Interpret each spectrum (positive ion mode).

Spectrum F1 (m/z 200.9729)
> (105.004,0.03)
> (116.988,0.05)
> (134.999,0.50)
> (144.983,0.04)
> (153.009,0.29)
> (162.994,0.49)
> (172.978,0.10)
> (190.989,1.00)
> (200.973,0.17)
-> Reads as calcium adduct ion (CaC8H3NO3+). Estimated probability 0.88. Retention 0.8 min.

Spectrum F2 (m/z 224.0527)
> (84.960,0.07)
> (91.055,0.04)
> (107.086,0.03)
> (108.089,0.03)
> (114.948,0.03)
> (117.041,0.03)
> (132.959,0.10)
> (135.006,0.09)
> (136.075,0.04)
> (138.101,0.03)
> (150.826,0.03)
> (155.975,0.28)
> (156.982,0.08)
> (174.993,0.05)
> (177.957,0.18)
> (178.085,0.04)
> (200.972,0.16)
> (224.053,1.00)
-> The ion is C8H11NNaO5+. Another ion of the same compound would help confirm this. Retention 0.6 min.

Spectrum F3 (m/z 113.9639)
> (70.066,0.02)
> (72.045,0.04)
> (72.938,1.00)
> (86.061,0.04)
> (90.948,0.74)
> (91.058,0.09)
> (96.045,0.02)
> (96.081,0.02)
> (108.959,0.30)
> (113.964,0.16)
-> Reads as iron adduct ion (FeC2H4NO+). Estimated probability 0.97. Retention 0.7 min.

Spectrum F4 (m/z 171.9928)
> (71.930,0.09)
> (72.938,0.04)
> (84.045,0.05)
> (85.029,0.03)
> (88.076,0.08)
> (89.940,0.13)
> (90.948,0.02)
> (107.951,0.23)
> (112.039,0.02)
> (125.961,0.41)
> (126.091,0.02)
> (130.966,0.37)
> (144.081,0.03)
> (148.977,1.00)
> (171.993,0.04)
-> Reads as inorganic or metal-containing ion. Estimated probability 0.80. Retention 0.7 min.

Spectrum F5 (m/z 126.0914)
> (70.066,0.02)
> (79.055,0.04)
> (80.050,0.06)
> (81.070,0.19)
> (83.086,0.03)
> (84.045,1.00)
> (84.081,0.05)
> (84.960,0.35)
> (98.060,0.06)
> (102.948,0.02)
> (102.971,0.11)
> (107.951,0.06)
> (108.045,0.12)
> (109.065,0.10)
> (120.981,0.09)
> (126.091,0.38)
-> C7H12NO+; most likely C7H11NO as [M+H]+. No structure assigned. Estimated probability 0.86. Retention 0.8 min.
Peaks:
  80.050 = C5H6N+ (C2H6O lost)
  81.070 = C6H9+ (CH3NO lost)
  84.045 = C4H6NO+ (C3H6 lost)
  84.081 = C5H10N+ (C2H2O lost)
  98.060 = C5H8NO+ (C2H4 lost)
  109.065 = C7H9O+ (NH3 lost)
  126.091 = C7H12NO+ (precursor)

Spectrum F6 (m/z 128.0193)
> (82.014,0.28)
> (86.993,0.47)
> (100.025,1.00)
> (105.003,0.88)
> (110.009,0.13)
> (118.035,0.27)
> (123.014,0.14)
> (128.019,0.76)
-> Reads as magnesium adduct ion (MgC3H6NO3+). Estimated probability 0.73. Retention 0.8 min.

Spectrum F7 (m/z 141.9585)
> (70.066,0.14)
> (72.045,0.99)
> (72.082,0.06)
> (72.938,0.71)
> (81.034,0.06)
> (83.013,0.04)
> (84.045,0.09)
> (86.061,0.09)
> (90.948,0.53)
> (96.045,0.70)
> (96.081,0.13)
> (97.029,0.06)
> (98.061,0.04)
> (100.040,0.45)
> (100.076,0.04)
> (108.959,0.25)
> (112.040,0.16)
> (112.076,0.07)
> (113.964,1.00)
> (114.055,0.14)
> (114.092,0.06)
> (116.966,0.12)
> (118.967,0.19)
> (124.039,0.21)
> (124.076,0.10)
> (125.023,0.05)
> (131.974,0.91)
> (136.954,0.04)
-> Reads as inorganic or metal-containing ion. Estimated probability 0.80. Retention 0.7 min.

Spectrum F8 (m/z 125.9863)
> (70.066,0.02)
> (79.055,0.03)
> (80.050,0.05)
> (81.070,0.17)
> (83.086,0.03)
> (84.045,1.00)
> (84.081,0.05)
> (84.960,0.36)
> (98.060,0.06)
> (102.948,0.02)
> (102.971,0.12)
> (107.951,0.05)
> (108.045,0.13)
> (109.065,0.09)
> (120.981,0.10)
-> Reads as inorganic or metal-containing ion. This scan alone may not settle the call. Estimated probability 0.77. Retention 0.7 min.

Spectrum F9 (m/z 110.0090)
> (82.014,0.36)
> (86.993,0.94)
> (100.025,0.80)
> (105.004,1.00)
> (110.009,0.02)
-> Reads as magnesium adduct ion (MgC3H4NO2+). Estimated probability 0.96. Retention 0.8 min.

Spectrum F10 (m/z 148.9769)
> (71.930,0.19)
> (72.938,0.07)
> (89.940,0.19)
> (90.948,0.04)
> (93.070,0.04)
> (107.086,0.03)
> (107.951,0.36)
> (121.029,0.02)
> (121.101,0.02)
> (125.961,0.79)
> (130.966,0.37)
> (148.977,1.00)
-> Reads as inorganic or metal-containing ion. Estimated probability 0.80. Retention 0.7 min.

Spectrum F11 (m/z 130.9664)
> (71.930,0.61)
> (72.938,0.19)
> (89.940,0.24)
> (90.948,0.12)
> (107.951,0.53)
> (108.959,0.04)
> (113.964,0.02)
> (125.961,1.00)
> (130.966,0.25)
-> Reads as inorganic or metal-containing ion. Estimated probability 0.80. Retention 0.6 min.

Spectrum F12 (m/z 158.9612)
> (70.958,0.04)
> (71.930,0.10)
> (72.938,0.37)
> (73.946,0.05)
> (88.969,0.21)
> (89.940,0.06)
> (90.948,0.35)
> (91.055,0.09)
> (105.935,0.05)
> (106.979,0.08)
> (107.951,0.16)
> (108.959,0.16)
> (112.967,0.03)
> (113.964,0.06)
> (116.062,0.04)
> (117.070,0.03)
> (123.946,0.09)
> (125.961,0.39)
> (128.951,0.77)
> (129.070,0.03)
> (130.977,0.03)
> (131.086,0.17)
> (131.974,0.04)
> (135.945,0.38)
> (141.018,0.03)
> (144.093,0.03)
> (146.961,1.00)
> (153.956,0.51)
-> Reads as inorganic or metal-containing ion. Estimated probability 0.80. Retention 0.7 min.

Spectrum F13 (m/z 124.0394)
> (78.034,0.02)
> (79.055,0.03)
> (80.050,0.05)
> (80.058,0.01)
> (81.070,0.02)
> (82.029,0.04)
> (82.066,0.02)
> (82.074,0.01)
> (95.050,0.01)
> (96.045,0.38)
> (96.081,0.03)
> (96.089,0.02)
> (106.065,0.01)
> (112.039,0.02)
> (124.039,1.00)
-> C6H6NO2+; most likely C6H5NO2 as [M+H]+. No structure assigned. Estimated probability 0.74. Retention 0.7 min.
Peaks:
  78.034 = C5H4N+ (CH2O2 lost)
  80.050 = C5H6N+ (CO2 lost)
  82.029 = C4H4NO+ (C2H2O lost)
  96.045 = C5H6NO+ (CO lost)
  124.039 = C6H6NO2+ (precursor)

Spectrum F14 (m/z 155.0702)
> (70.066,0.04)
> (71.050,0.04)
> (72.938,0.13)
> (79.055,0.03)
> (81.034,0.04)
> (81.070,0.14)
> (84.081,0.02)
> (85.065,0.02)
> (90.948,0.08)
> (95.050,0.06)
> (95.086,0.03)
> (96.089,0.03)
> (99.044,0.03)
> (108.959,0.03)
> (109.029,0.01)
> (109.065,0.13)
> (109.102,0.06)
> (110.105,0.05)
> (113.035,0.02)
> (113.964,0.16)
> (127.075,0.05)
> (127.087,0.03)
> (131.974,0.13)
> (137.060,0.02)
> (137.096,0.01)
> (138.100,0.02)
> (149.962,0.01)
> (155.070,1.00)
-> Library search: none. No confident formula. Precursor loses CO to 127.075, CH2O2 to 109.065, C2H4O2 to 95.050, C2H2O3 to 81.070. By mass alone: 127.075 C7H11O2+, 113.035 C4H5N2O2+, 109.065 C7H9O+, 109.029 C6H5O2+, 99.044 C5H7O2+, 95.086 C7H11+, 95.050 C6H7O+, 85.065 C5H9O+, 81.070 C6H9+, 81.034 C5H5O+, 79.055 C6H7+. Retention 0.6 min.

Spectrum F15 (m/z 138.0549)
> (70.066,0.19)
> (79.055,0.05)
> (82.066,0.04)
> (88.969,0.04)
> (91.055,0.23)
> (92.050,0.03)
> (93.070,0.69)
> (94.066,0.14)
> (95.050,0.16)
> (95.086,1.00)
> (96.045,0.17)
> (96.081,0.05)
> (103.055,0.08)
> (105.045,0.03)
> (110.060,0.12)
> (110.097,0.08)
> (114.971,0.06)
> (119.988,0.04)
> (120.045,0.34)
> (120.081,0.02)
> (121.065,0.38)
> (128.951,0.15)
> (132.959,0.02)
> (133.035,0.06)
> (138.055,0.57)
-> The ion is C7H8NO2+. Retention 0.8 min.

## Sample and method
Mass spectrometer: Q Exactive
Run type: medium control
Extract: methanol
Medium: MYM
Project: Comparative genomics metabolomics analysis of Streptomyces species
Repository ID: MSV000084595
